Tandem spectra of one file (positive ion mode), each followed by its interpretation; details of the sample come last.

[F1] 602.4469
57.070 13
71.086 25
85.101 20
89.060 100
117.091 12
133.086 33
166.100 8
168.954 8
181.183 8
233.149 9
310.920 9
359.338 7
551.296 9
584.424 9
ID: Tentatively CCCCCCCCCOCCOCCOCCOCCOCCOCCOCCOCCOCCOCCO (C29H60O11, [M+NH4]+). Class: Organooxygen compounds. It comes off at 302 s.
Possible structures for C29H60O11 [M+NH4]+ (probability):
CCCCCCCCCOCCOCCOCCOCCOCCOCCOCCOCCOCCOCCO (55%)
something else (45%)
Peak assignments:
m/z 57.070 C4H9+
m/z 71.086 C5H11+
m/z 85.101 C6H13+
m/z 89.060 C4H9O2+
m/z 117.091 C6H13O2+
m/z 133.086 C6H13O3+

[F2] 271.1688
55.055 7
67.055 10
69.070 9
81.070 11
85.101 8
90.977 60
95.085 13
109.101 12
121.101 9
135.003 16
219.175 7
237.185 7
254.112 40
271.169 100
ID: Small ions: 121.101 C9H13+, 109.101 C8H13+, 95.085 C7H11+, 85.101 C6H13+, 81.070 C6H9+, 69.070 C5H9+, 67.055 C5H7+, 55.055 C4H7+. No formula scored well. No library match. It comes off at 302 s.

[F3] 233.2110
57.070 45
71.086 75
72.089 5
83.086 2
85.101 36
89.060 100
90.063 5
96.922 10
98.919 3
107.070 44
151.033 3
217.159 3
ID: Tentatively 2-(2-nonoxyethoxy)ethanol, CCCCCCCCCOCCOCCO (C13H28O3, [M+H]+). It comes off at 303 s.
Possible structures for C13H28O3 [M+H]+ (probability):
2-(2-nonoxyethoxy)ethanol, CCCCCCCCCOCCOCCO (58%)
2-[2-(7-methyloctoxy)ethoxy]ethanol, CC(C)CCCCCCOCCOCCO (4%)
something else (38%)
Peak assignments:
m/z 57.070 C4H9+
m/z 71.086 C5H11+
m/z 85.101 C6H13+
m/z 107.070 C4H11O3+

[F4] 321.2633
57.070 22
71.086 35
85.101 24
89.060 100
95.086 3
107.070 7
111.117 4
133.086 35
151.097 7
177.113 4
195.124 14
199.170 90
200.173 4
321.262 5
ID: Tentatively 2-[2-[2-(2-nonoxyethoxy)ethoxy]ethoxy]ethanol, CCCCCCCCCOCCOCCOCCOCCO (C17H36O5, [M+H]+). It comes off at 304 s.
Possible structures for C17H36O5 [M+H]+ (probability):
2-[2-[2-(2-nonoxyethoxy)ethoxy]ethoxy]ethanol, CCCCCCCCCOCCOCCOCCOCCO (52%)
2-[2-[2-[2-(3-methyloctoxy)ethoxy]ethoxy]ethoxy]ethanol, CCCCCC(C)CCOCCOCCOCCOCCO (4%)
something else (44%)
Peak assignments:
m/z 57.070 C4H9+
m/z 71.086 C5H11+
m/z 85.101 C6H13+
m/z 107.070 C4H11O3+
m/z 111.117 C8H15+
m/z 151.097 C6H15O4+
m/z 195.124 C8H19O5+
m/z 321.262 C17H37O5+ precursor

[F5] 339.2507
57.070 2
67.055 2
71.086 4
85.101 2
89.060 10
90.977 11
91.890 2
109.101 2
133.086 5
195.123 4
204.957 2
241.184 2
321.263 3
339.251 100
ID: Small ions: 133.086 C6H13O3+, 109.101 C8H13+, 89.060 C4H9O2+, 85.101 C6H13+, 71.086 C5H11+, 67.055 C5H7+, 57.070 C4H9+. Often a marker: 133.086 (polyethylene glycol unit), 89.060 (polyethylene glycol unit); isomers are possible. No formula scored well. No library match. It comes off at 306 s.

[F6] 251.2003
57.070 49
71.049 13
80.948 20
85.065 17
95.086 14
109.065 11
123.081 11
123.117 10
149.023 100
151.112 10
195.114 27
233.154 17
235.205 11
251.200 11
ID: Tentative composition C16H27O2+. It comes off at 309 s.

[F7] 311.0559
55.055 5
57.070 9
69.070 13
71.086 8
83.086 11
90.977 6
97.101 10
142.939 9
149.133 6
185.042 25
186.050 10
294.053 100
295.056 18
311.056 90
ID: Tentative composition C12H16NaO6S+. It comes off at 312 s.
Possible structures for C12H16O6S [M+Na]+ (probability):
OCC1OC(Sc2ccc(O)cc2)C(O)C(O)C1O (41%)
something else (59%)
Peak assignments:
m/z 55.055 C4H7+
m/z 57.070 C4H9+
m/z 69.070 C5H9+
m/z 71.086 C5H11+
m/z 83.086 C6H11+
m/z 97.101 C7H13+
m/z 185.042 C6H10NaO5+
m/z 294.053 C12H15NaO5S+•
m/z 311.056 C12H16NaO6S+ precursor

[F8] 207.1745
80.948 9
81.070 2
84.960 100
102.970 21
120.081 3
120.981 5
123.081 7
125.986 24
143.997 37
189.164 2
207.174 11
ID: Tentative composition C14H23O+. The call may need more than this one scan. Much of the strong signal is not assigned to this ion. It comes off at 312 s.

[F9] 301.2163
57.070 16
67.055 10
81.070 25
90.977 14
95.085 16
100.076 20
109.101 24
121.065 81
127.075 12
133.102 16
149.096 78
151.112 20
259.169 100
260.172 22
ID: Ion C20H29O2+, likely [M+H]+ of C20H28O2; structure open. It comes off at 312 s.
Peak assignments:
m/z 57.070 C4H9+
m/z 67.055 C5H7+
m/z 81.070 C6H9+
m/z 95.085 C7H11+
m/z 109.101 C8H13+
m/z 121.065 C8H9O+
m/z 127.075 C7H11O2+
m/z 133.102 C10H13+
m/z 149.096 C10H13O+
m/z 151.112 C10H15O+
m/z 259.169 C17H23O2+ loss of C3H6

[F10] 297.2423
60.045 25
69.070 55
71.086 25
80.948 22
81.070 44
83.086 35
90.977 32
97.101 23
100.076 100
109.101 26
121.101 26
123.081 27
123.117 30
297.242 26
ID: Ion formula C18H33O3+; adduct and structure open. It comes off at 313 s.
Peak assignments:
m/z 69.070 C5H9+
m/z 71.086 C5H11+
m/z 81.070 C6H9+
m/z 83.086 C6H11+
m/z 97.101 C7H13+
m/z 109.101 C8H13+
m/z 121.101 C9H13+
m/z 123.081 C8H11O+
m/z 123.117 C9H15+
m/z 297.242 C18H33O3+ precursor

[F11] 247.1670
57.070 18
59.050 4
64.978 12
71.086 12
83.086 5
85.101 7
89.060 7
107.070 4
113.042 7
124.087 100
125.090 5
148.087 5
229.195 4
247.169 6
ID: Tentative composition C12H19N6+. This scan alone may not settle the call. It comes off at 319 s.
Peak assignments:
m/z 57.070 C4H9+
m/z 71.086 C5H11+
m/z 83.086 C6H11+
m/z 85.101 C6H13+
m/z 124.087 C6H10N3+
m/z 148.087 C8H10N3+ loss of C4H9N3
m/z 247.169 C12H19N6+ precursor

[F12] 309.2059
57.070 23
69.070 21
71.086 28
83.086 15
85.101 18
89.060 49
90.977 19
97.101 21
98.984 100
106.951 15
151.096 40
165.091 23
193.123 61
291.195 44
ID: Ion C18H29O4+, likely [M+H]+ of C18H28O4; structure open. It comes off at 319 s.
Peak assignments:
m/z 57.070 C4H9+
m/z 69.070 C5H9+
m/z 71.086 C5H11+
m/z 83.086 C6H11+
m/z 85.101 C6H13+
m/z 97.101 C7H13+
m/z 151.096 C6H15O4+
m/z 165.091 C10H13O2+
m/z 193.123 C12H17O2+
m/z 291.195 C18H27O3+ loss of H2O

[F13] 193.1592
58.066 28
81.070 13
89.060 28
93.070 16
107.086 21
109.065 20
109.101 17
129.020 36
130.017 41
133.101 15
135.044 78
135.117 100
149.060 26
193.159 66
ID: Tentative composition C13H21O+. The call may need more than this one scan. It comes off at 319 s.

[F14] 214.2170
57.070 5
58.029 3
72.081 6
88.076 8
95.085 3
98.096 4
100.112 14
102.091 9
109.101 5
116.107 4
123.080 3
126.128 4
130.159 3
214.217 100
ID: Tentative composition C13H28NO+. The call may need more than this one scan. It comes off at 320 s.
Possible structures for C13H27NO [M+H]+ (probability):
N-methyldodecanamide, CCCCCCCCCCCC(=O)NC (29%)
Tridecanamide, CCCCCCCCCCCCC(N)=O (5%)
something else (66%)
Peak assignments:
m/z 57.070 C4H9+
m/z 58.029 C2H4NO+
m/z 72.081 C4H10N+
m/z 88.076 C4H10NO+
m/z 95.085 C7H11+
m/z 98.096 C6H12N+
m/z 100.112 C6H14N+
m/z 102.091 C5H12NO+
m/z 109.101 C8H13+
m/z 116.107 C6H14NO+ loss of C7H14
m/z 126.128 C8H16N+ loss of C5H12O
m/z 130.159 C8H20N+ loss of C5H8O
m/z 214.217 C13H28NO+ precursor

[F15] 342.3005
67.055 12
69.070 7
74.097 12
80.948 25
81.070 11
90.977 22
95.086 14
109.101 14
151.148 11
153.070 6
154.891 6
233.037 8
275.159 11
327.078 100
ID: Tentative composition C20H40NO3+. Much of the strong signal is not assigned to this ion. It comes off at 320 s.

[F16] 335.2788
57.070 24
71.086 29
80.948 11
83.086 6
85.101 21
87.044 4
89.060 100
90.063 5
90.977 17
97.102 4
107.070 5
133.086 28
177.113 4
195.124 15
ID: Tentatively 2-[2-[2-(2-decoxyethoxy)ethoxy]ethoxy]ethanol, CCCCCCCCCCOCCOCCOCCOCCO or a related isomer (C18H38O5, [M+H]+). It comes off at 322 s.
Possible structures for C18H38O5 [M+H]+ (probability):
2-[2-[2-(2-decoxyethoxy)ethoxy]ethoxy]ethanol, CCCCCCCCCCOCCOCCOCCOCCO (67%)
something else (33%)
Peak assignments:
m/z 57.070 C4H9+
m/z 71.086 C5H11+
m/z 83.086 C6H11+
m/z 85.101 C6H13+
m/z 87.044 C4H7O2+
m/z 107.070 C4H11O3+
m/z 195.124 C8H19O5+

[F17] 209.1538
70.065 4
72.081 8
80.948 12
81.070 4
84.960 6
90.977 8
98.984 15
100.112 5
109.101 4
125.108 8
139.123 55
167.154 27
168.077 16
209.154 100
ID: Small ions: 167.154 C10H19N2+, 139.123 C8H15N2+, 109.101 C8H13+, 100.112 C6H14N+, 81.070 C6H9+, 72.081 C4H10N+. No formula scored well. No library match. It comes off at 323 s.

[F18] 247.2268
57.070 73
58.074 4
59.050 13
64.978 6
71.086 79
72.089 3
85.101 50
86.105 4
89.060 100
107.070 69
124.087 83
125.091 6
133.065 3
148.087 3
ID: Tentatively 2-(2-decoxyethoxy)ethanol, CCCCCCCCCCOCCOCCO or a related isomer (C14H30O3, [M+H]+). Class: Organooxygen compounds. It comes off at 323 s.
Possible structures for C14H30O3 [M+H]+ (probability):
2-(2-decoxyethoxy)ethanol, CCCCCCCCCCOCCOCCO (55%)
2-[2-(8-methylnonoxy)ethoxy]ethanol, CC(C)CCCCCCCOCCOCCO (7%)
2-[2-(7-methylnonoxy)ethoxy]ethanol, CCC(C)CCCCCCOCCOCCO (6%)
something else (32%)
Peak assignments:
m/z 57.070 C4H9+
m/z 59.050 C3H7O+
m/z 71.086 C5H11+
m/z 85.101 C6H13+
m/z 107.070 C4H11O3+

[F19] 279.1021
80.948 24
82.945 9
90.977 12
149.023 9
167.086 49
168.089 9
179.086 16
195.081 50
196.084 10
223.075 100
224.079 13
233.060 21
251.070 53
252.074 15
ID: Tentative composition C18H15O3+. It comes off at 324 s.
Peak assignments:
m/z 149.023 C8H5O3+
m/z 167.086 C13H11+
m/z 179.086 C14H11+
m/z 195.081 C14H11O+ loss of C4H4O2
m/z 223.075 C15H11O2+ loss of C3H4O
m/z 233.060 C16H9O2+ loss of C2H6O
m/z 251.070 C16H11O3+ loss of C2H4

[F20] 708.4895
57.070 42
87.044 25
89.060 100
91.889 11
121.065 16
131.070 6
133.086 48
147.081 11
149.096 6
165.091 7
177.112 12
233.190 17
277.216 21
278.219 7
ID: [M+NH4]+ of C36H66O12, probably Octoxynol-11, CC(C)(C)CC(C)(C)c1ccc(OCCOCCOCCOCCOCCOCCOCCOCCOCCOCCOCCO)cc1. It comes off at 325 s.
Possible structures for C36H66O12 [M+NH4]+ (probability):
Octoxynol-11, CC(C)(C)CC(C)(C)c1ccc(OCCOCCOCCOCCOCCOCCOCCOCCOCCOCCOCCO)cc1 (75%)
CCCCCCCCc1ccc(OCCOCCOCCOCCOCCOCCOCCOCCOCCOCCOCCO)cc1 (3%)
something else (22%)
Peak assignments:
m/z 57.070 C4H9+ from *C(C)(C)C
m/z 87.044 C4H7O2+
m/z 89.060 C4H9O2+ from *CCOCCO
m/z 121.065 C8H9O+
m/z 131.070 C6H11O3+
m/z 133.086 C6H13O3+ from *CCOCCOCCO
m/z 147.081 C10H11O+
m/z 149.096 C10H13O+
m/z 165.091 C10H13O2+
m/z 177.112 C8H17O4+ from *CCOCCOCCOCCO
m/z 233.190 C16H25O+ from *CCOc1ccc(C(C)(C)CC(C)(C)C)cc1
m/z 277.216 C18H29O2+ from *CCOCCOc1ccc(C(C)(C)CC(C)(C)C)cc1

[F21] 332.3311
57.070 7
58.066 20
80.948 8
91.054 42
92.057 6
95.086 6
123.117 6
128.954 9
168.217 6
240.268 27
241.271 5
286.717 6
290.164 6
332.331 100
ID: Tentatively dodecyl-[(4-ethylphenyl)methyl]-dimethylazanium, CCCCCCCCCCCC[N+](C)(C)Cc1ccc(CC)cc1 or a related isomer (C23H42N, [M]+). This scan alone may not settle the call. It comes off at 325 s.
Possible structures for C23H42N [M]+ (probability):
dodecyl-[(4-ethylphenyl)methyl]-dimethylazanium, CCCCCCCCCCCC[N+](C)(C)Cc1ccc(CC)cc1 (67%)
something else (33%)
Peak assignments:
m/z 57.070 C4H9+
m/z 58.066 C3H8N+
m/z 91.054 C7H7+
m/z 95.086 C7H11+
m/z 123.117 C9H15+
m/z 240.268 C16H34N+ loss of C7H8
m/z 332.331 C23H42N+ precursor

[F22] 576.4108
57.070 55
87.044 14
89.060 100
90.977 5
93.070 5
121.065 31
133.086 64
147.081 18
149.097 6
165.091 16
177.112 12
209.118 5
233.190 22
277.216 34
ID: Tentatively Anapoe-X-114, CC(C)(C)CC(C)(C)c1ccc(OCCOCCOCCOCCOCCOCCOCCOCCO)cc1 (C30H54O9, [M+NH4]+). It comes off at 328 s.
Possible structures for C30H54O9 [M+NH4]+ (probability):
Anapoe-X-114, CC(C)(C)CC(C)(C)c1ccc(OCCOCCOCCOCCOCCOCCOCCOCCO)cc1 (52%)
CCCCCCCCc1ccc(OCCOCCOCCOCCOCCOCCOCCOCCO)cc1 (11%)
something else (37%)
Peak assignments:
m/z 57.070 C4H9+
m/z 87.044 C4H7O2+
m/z 89.060 C4H9O2+
m/z 93.070 C7H9+
m/z 121.065 C8H9O+
m/z 133.086 C6H13O3+
m/z 147.081 C10H11O+
m/z 149.097 C10H13O+
m/z 165.091 C10H13O2+
m/z 177.112 C8H17O4+
m/z 209.118 C12H17O3+
m/z 233.190 C16H25O+
m/z 277.216 C18H29O2+

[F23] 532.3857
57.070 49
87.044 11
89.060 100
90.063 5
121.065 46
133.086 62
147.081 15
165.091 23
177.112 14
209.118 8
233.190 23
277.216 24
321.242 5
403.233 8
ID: [M+NH4]+ of C28H50O8, probably CC(C)(C)CC(C)(C)c1ccc(OCCOCCOCCOCCOCCOCCOCCO)cc1. It comes off at 329 s.
Possible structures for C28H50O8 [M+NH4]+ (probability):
CC(C)(C)CC(C)(C)c1ccc(OCCOCCOCCOCCOCCOCCOCCO)cc1 (77%)
something else (23%)
Peak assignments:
m/z 57.070 C4H9+ from *C(C)(C)C
m/z 87.044 C4H7O2+
m/z 121.065 C8H9O+
m/z 147.081 C10H11O+
m/z 165.091 C10H13O2+
m/z 209.118 C12H17O3+
m/z 233.190 C16H25O+ from *CCOc1ccc(C(C)(C)CC(C)(C)C)cc1
m/z 277.216 C18H29O2+ from *CCOCCOc1ccc(C(C)(C)CC(C)(C)C)cc1
m/z 403.233 C20H35O8+ from *c1ccc(OCCOCCOCCOCCOCCOCCOCCO)cc1

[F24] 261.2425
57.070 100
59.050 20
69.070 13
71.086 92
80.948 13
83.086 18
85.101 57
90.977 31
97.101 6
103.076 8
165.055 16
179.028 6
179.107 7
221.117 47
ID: Tentative composition C15H33O3+. It comes off at 329 s.
Peak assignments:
m/z 57.070 C4H9+
m/z 59.050 C3H7O+
m/z 69.070 C5H9+
m/z 71.086 C5H11+
m/z 83.086 C6H11+
m/z 85.101 C6H13+
m/z 97.101 C7H13+
m/z 103.076 C5H11O2+

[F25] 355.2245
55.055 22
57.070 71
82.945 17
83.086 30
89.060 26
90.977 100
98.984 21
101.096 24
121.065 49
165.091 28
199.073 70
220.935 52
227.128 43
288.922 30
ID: Small ions: 121.065 C8H9O+, 101.096 C6H13O+, 89.060 C4H9O2+, 83.086 C6H11+, 57.070 C4H9+, 55.055 C4H7+. Often a marker: 89.060 (polyethylene glycol unit); isomers are possible. No formula scored well. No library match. It comes off at 330 s.

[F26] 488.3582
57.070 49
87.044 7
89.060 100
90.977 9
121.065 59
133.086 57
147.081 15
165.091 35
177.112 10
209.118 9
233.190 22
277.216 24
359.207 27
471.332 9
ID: [M+NH4]+ of C26H46O7, probably CC(C)(C)CC(C)(C)c1ccc(OCCOCCOCCOCCOCCOCCO)cc1. Class: Benzene and substituted derivatives. It comes off at 330 s.
Possible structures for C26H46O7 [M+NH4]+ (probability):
CC(C)(C)CC(C)(C)c1ccc(OCCOCCOCCOCCOCCOCCO)cc1 (77%)
something else (23%)
Peak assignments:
m/z 57.070 C4H9+ from *C(C)(C)C
m/z 87.044 C4H7O2+
m/z 121.065 C8H9O+
m/z 147.081 C10H11O+
m/z 165.091 C10H13O2+
m/z 209.118 C12H17O3+
m/z 233.190 C16H25O+ from *CCOc1ccc(C(C)(C)CC(C)(C)C)cc1
m/z 359.207 C18H31O7+ from *c1ccc(OCCOCCOCCOCCOCCOCCO)cc1
m/z 471.332 C26H47O7+ loss of NH3

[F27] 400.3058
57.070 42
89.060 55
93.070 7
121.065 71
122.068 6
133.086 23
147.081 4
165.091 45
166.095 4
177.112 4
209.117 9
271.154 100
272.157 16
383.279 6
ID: [M+NH4]+ of C22H38O5, probably Triton X-45(n=4), CC(C)(C)CC(C)(C)c1ccc(OCCOCCOCCOCCO)cc1. Class: Benzene and substituted derivatives. It comes off at 330 s.
Possible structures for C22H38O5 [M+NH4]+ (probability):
Triton X-45(n=4), CC(C)(C)CC(C)(C)c1ccc(OCCOCCOCCOCCO)cc1 (79%)
something else (21%)
Peak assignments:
m/z 57.070 C4H9+ from *C(C)(C)C
m/z 93.070 C7H9+
m/z 121.065 C8H9O+
m/z 147.081 C10H11O+
m/z 165.091 C10H13O2+
m/z 209.117 C12H17O3+
m/z 271.154 C14H23O5+ from *c1ccc(OCCOCCOCCOCCO)cc1
m/z 383.279 C22H39O5+ loss of NH3

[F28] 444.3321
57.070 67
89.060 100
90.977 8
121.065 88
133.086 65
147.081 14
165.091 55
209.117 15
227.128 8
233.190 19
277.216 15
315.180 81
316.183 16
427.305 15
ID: [M+NH4]+ of C24H42O6, probably CC(C)(C)CC(C)(C)c1ccc(OCCOCCOCCOCCOCCO)cc1. It comes off at 331 s.
Possible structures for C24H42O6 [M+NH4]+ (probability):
CC(C)(C)CC(C)(C)c1ccc(OCCOCCOCCOCCOCCO)cc1 (76%)
something else (24%)
Peak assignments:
m/z 57.070 C4H9+ from *C(C)(C)C
m/z 121.065 C8H9O+
m/z 147.081 C10H11O+
m/z 165.091 C10H13O2+
m/z 209.117 C12H17O3+
m/z 227.128 C12H19O4+
m/z 233.190 C16H25O+ from *CCOc1ccc(C(C)(C)CC(C)(C)C)cc1
m/z 315.180 C16H27O6+ from *c1ccc(OCCOCCOCCOCCOCCO)cc1
m/z 427.305 C24H43O6+ loss of NH3

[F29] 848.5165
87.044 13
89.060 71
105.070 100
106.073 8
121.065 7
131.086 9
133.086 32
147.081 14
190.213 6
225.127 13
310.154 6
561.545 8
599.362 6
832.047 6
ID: Tentative composition C46H74NO13+. It comes off at 332 s.
Possible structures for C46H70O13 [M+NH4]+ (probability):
CC(OCCOCCOCCOCCOCCOCCOCCOCCOCCOCCOCCOCCOc1ccc(C(C)c2ccccc2)cc1)c1ccccc1 (in silico) (11%)
something else (89%)
Peak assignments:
m/z 87.044 C4H7O2+
m/z 105.070 C8H9+
m/z 121.065 C8H9O+
m/z 131.086 C10H11+
m/z 147.081 C10H11O+
m/z 225.127 C16H17O+

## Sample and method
Acquired on: Q Exactive
Sample: run type: blank
Project: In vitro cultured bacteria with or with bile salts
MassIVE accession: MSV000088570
